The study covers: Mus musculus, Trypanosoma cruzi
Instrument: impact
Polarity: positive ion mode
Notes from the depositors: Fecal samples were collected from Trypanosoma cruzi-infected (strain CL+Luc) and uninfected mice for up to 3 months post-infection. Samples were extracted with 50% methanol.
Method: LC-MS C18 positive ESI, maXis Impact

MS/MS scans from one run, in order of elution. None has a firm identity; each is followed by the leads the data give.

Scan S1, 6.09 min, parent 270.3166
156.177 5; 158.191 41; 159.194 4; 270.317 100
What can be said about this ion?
Likely Dimethyldioctylammonium, CCCCCCCC[N+](C)(C)CCCCCCCC (C18H40N, [M]+). Likely class: Organonitrogen compounds.
Possible structures for C18H40N [M]+ (probability): Dimethyldioctylammonium, CCCCCCCC[N+](C)(C)CCCCCCCC, p=0.83; none of these, p=0.17
Fragment ions: m/z 156.177 C10H22N+; m/z 158.191 C10H24N+; m/z 270.317 C18H40N+ precursor

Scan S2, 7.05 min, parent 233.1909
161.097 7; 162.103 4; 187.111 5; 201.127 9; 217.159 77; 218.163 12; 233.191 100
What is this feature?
C16H25O+; most likely C16H24O as [M+H]+. No structure assigned.
Possible structures for C16H24O [M+H]+ (probability): 1-(3,5-ditert-butylphenyl)ethanone, CC(=O)c1cc(C(C)(C)C)cc(C(C)(C)C)c1, p=0.10; none of these, p=0.90
Fragment ions: m/z 161.097 C11H13O+ (loss of C5H12); m/z 217.159 C15H21O+ (loss of CH4); m/z 233.191 C16H25O+ precursor

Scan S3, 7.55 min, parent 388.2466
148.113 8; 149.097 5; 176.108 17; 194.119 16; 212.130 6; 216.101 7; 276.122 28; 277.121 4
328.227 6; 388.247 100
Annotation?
Formula candidates: C23H34NO4+ 0.16; C18H34N3O6+ 0.12. Mass differences fit C2H4O2 to 328.227.

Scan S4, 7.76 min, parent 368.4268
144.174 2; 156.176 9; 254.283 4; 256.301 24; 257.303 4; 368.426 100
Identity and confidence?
Likely methyltrioctylammonium, CCCCCCCC[N+](C)(CCCCCCCC)CCCCCCCC (C25H54N, [M]+). Likely class: Organonitrogen compounds.
Possible structures for C25H54N [M]+ (probability): methyltrioctylammonium, CCCCCCCC[N+](C)(CCCCCCCC)CCCCCCCC, p=0.79; none of these, p=0.21
Fragment ions: m/z 156.176 C10H22N+; m/z 256.301 C17H38N+; m/z 368.426 C25H54N+ precursor

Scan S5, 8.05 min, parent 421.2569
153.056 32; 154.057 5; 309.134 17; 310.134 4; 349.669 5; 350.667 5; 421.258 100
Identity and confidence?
C22H38NaO6+; most likely C22H38O6 as [M+Na]+. No structure assigned. A better scan would help confirm this.
Fragment ions: m/z 153.056 C8H9O3+; m/z 309.134 C14H22NaO6+; m/z 421.258 C22H38NaO6+ precursor

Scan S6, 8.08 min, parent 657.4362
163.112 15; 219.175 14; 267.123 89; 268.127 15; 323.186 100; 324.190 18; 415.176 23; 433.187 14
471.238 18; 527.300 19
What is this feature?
[M+H]+ of C39H60O8; best candidate, uncertain: CC(C)(C)c1cc(CCC(=O)OCC(CO)(CO)COC(=O)CCc2cc(C(C)(C)C)c(O)c(C(C)(C)C)c2)cc(C(C)(C)C)c1O. Likely class: Benzene and substituted derivatives.
Possible structures for C39H60O8 [M+H]+ (probability): CC(C)(C)c1cc(CCC(=O)OCC(CO)(CO)COC(=O)CCc2cc(C(C)(C)C)c(O)c(C(C)(C)C)c2)cc(C(C)(C)C)c1O, p=0.65; CC(C)(C)c1cc(CCC(=O)OCC(C)(COC(=O)CCc2cc(C(C)(C)C)c(O)c(C(C)(C)C)c2)C(O)O)cc(C(C)(C)C)c1O, p=0.07; none of these, p=0.28
Fragment ions: m/z 163.112 C11H15O+; m/z 219.175 C15H23O+; m/z 267.123 C14H19O5+; m/z 323.186 C18H27O5+; m/z 415.176 C23H27O7+; m/z 433.187 C23H29O8+; m/z 471.238 C27H35O7+; m/z 527.300 C31H43O7+

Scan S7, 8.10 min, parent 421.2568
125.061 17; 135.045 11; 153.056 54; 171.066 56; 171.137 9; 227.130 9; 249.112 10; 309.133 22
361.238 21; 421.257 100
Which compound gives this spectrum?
C22H38NaO6+; most likely C22H38O6 as [M+Na]+. No structure assigned.
Fragment ions: m/z 125.061 C7H9O2+; m/z 135.045 C8H7O2+; m/z 153.056 C8H9O3+; m/z 171.066 C8H11O4+; m/z 227.130 C12H19O4+; m/z 249.112 C12H18NaO4+; m/z 309.133 C14H22NaO6+; m/z 361.238 C20H34NaO4+ (loss of C2H4O2); m/z 421.257 C22H38NaO6+ precursor

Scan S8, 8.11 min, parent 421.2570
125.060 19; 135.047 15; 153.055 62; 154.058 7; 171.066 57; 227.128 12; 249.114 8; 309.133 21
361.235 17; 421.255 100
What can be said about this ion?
C22H38NaO6+; most likely C22H38O6 as [M+Na]+. No structure assigned.
Fragment ions: m/z 125.060 C7H9O2+; m/z 153.055 C8H9O3+; m/z 171.066 C8H11O4+; m/z 249.114 C12H18NaO4+; m/z 309.133 C14H22NaO6+; m/z 361.235 C20H34NaO4+ (loss of C2H4O2); m/z 421.255 C22H38NaO6+ precursor

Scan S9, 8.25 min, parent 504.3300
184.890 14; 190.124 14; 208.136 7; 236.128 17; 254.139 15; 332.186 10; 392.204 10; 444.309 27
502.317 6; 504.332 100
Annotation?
Best ion formula, uncertain: C27H47NNaO6+.
Fragment ions: m/z 190.124 C12H16NO+; m/z 208.136 C12H18NO2+; m/z 332.186 C17H27NNaO4+; m/z 392.204 C19H31NNaO6+; m/z 444.309 C25H43NNaO4+ (loss of C2H4O2); m/z 504.332 C27H47NNaO6+ precursor

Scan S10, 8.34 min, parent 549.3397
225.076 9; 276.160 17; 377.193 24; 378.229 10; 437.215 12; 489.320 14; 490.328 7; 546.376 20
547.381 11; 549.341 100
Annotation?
Best ion formula, uncertain: C29H50NaO8+.
Fragment ions: m/z 377.193 C19H30NaO6+; m/z 437.215 C21H34NaO8+; m/z 489.320 C27H46NaO6+ (loss of C2H4O2); m/z 549.341 C29H50NaO8+ precursor

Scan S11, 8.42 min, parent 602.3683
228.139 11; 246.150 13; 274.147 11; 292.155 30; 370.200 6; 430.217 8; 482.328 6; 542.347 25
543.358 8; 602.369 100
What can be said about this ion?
Best ion formula, uncertain: C32H53NNaO8+.
Fragment ions: m/z 274.147 C16H20NO3+; m/z 370.200 C20H29NNaO4+; m/z 542.347 C30H49NNaO6+ (loss of C2H4O2); m/z 602.369 C32H53NNaO8+ precursor

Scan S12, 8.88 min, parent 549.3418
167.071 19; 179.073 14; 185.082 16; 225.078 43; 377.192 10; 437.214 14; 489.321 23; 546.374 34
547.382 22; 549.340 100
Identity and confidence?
C29H50NaO8+; most likely C29H50O8 as [M+Na]+. No structure assigned. Likely class: Carboxylic acids and derivatives. A better scan would help confirm this.
Fragment ions: m/z 167.071 C9H11O3+; m/z 179.073 C10H11O3+; m/z 185.082 C9H13O4+; m/z 225.078 C11H13O5+; m/z 377.192 C19H30NaO6+; m/z 437.214 C21H34NaO8+; m/z 489.321 C27H46NaO6+ (loss of C2H4O2); m/z 549.340 C29H50NaO8+ precursor

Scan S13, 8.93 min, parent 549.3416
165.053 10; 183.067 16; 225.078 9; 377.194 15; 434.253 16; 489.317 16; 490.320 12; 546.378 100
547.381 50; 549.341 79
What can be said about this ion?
Ion formula C29H50NaO8+; adduct and structure open. A better scan would help confirm this. Some main peaks are unassigned, so the spectrum may be mixed.

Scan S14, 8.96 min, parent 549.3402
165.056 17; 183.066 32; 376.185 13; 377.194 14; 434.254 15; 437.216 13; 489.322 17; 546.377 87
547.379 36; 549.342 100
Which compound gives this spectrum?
Best ion formula, uncertain: C29H50NaO8+. A better scan would help confirm this.

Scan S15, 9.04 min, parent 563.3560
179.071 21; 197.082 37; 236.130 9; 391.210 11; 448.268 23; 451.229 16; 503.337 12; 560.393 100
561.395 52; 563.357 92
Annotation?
C30H52NaO8+; most likely C30H52O8 as [M+Na]+. No structure assigned.

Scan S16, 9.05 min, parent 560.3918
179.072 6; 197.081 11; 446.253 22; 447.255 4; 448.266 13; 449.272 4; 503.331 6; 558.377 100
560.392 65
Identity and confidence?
Best ion formula, uncertain: C31H55NNaO6+. A better scan would help confirm this.

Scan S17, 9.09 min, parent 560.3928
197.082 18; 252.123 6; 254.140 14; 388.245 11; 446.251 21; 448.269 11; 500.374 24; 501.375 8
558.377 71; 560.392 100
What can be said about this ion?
C31H55NNaO6+; most likely C31H55NO6 as [M+Na]+. No structure assigned. A better scan would help confirm this.
Fragment ions: m/z 197.082 C10H13O4+; m/z 388.245 C21H35NNaO4+; m/z 446.251 C23H37NNaO6+; m/z 448.269 C23H39NNaO6+; m/z 500.374 C29H51NNaO4+ (loss of C2H4O2); m/z 560.392 C31H55NNaO6+ precursor

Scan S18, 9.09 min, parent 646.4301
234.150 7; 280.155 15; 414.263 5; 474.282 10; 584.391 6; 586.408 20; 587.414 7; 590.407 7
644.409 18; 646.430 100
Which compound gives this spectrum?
Best ion formula, uncertain: C35H61NNaO8+.
Fragment ions: m/z 414.263 C23H37NNaO4+; m/z 474.282 C25H41NNaO6+; m/z 584.391 C33H55NNaO6+ (loss of C2H6O2); m/z 586.408 C33H57NNaO6+ (loss of C2H4O2); m/z 646.430 C35H61NNaO8+ precursor

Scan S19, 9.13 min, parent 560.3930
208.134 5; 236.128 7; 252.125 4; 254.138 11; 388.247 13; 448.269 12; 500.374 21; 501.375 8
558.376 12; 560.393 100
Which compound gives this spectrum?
C31H55NNaO6+; most likely C31H55NO6 as [M+Na]+. No structure assigned.
Fragment ions: m/z 252.125 C13H18NO4+; m/z 388.247 C21H35NNaO4+; m/z 448.269 C23H39NNaO6+; m/z 500.374 C29H51NNaO4+ (loss of C2H4O2); m/z 560.393 C31H55NNaO6+ precursor

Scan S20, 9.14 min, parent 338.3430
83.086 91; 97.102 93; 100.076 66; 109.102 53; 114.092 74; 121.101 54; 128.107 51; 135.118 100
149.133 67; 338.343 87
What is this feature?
C22H44NO+; most likely C22H43NO as [M+H]+. No structure assigned. Likely class: Fatty Acyls.
Fragment ions: m/z 83.086 C6H11+; m/z 97.102 C7H13+; m/z 100.076 C5H10NO+; m/z 109.102 C8H13+; m/z 114.092 C6H12NO+; m/z 121.101 C9H13+; m/z 128.107 C7H14NO+; m/z 135.118 C10H15+; m/z 149.133 C11H17+; m/z 338.343 C22H44NO+ precursor

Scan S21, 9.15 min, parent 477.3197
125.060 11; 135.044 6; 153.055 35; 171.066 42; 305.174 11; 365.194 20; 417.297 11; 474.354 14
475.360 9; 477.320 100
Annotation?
C26H46NaO6+; most likely C26H46O6 as [M+Na]+. No structure assigned.
Possible structures for C26H46O6 [M+Na]+ (probability): CCCCC(CC)COC(=O)C1CCC(OC(C)=O)CC1C(=O)OCC(CC)CCCC (in silico), p=0.06; CCCCC(CC)COC(=O)C1CC(OC(C)=O)CC(C(=O)OCC(CC)CCCC)C1 (in silico), p=0.04; none of these, p=0.90
Fragment ions: m/z 125.060 C7H9O2+; m/z 135.044 C8H7O2+; m/z 153.055 C8H9O3+; m/z 171.066 C8H11O4+; m/z 305.174 C16H26NaO4+; m/z 365.194 C18H30NaO6+; m/z 417.297 C24H42NaO4+ (loss of C2H4O2); m/z 477.320 C26H46NaO6+ precursor

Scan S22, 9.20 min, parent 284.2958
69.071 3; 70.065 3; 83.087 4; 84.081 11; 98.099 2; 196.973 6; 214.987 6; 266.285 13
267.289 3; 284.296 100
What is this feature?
C18H38NO+; most likely C18H37NO as [M+H]+. No structure assigned.
Fragment ions: m/z 69.071 C5H9+; m/z 70.065 C4H8N+; m/z 83.087 C6H11+; m/z 84.081 C5H10N+; m/z 266.285 C18H36N+ (loss of H2O); m/z 284.296 C18H38NO+ precursor

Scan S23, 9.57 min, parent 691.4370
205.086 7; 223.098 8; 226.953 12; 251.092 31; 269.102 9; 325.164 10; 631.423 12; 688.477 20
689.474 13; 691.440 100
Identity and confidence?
Best ion formula, uncertain: C37H64NaO10+. A better scan would help confirm this.
Fragment ions: m/z 223.098 C12H15O4+; m/z 631.423 C35H60NaO8+ (loss of C2H4O2); m/z 691.440 C37H64NaO10+ precursor

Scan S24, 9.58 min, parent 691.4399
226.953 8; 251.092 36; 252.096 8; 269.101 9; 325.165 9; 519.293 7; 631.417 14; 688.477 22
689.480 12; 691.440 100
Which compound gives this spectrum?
C37H64NaO10+; most likely C37H64O10 as [M+Na]+. No structure assigned. A better scan would help confirm this.
Fragment ions: m/z 519.293 C27H44NaO8+; m/z 631.417 C35H60NaO8+ (loss of C2H4O2); m/z 691.440 C37H64NaO10+ precursor

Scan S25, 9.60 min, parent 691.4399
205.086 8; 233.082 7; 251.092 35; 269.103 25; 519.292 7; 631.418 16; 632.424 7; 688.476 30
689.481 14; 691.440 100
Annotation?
C37H64NaO10+; most likely C37H64O10 as [M+Na]+. No structure assigned.
Fragment ions: m/z 519.292 C27H44NaO8+; m/z 631.418 C35H60NaO8+ (loss of C2H4O2); m/z 691.440 C37H64NaO10+ precursor

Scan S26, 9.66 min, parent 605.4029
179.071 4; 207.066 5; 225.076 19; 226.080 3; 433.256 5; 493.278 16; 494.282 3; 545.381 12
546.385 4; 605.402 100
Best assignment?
Best ion formula, uncertain: C33H58NaO8+.
Fragment ions: m/z 433.256 C23H38NaO6+; m/z 493.278 C25H42NaO8+; m/z 545.381 C31H54NaO6+ (loss of C2H4O2); m/z 605.402 C33H58NaO8+ precursor

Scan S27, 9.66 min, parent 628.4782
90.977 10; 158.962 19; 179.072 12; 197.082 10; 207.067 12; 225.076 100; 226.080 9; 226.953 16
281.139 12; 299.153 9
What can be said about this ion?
C35H66NO8+; most likely C35H62O8 as [M+NH4]+. No structure assigned.
Fragment ions: m/z 179.072 C10H11O3+; m/z 197.082 C10H13O4+; m/z 207.067 C11H11O4+; m/z 225.076 C11H13O5+; m/z 281.139 C15H21O5+

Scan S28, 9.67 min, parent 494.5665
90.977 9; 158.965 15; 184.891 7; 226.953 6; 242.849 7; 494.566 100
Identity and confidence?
Likely inorganic or metal-containing ion.

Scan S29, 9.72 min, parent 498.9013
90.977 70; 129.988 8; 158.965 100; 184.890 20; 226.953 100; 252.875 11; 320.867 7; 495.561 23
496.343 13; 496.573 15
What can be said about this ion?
Probably not a sample metabolite as such: salt cluster ion, C7H3O10F6Na6+.

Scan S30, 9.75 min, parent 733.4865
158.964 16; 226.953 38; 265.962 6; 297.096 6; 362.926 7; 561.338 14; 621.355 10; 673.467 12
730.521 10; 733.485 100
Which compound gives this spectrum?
Mass differences fit C2H4O2 to 673.467.

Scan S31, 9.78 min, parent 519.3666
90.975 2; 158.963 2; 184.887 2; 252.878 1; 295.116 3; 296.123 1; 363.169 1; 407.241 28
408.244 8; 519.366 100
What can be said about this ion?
C29H52NaO6+; most likely C29H52O6 as [M+Na]+. No structure assigned.
Fragment ions: m/z 295.116 C13H20NaO6+; m/z 407.241 C21H36NaO6+; m/z 519.366 C29H52NaO6+ precursor

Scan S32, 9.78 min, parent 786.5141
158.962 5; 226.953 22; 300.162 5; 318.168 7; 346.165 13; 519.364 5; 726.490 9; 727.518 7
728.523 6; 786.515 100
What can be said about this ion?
Best ion formula, uncertain: C41H74N2O10P+. The selected precursor is its M+1 isotope peak.

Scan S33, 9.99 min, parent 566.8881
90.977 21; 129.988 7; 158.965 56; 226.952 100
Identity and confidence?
Likely inorganic or metal-containing ion.

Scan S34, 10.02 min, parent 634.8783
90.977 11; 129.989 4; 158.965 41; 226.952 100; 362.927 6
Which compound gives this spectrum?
Likely inorganic or metal-containing ion.
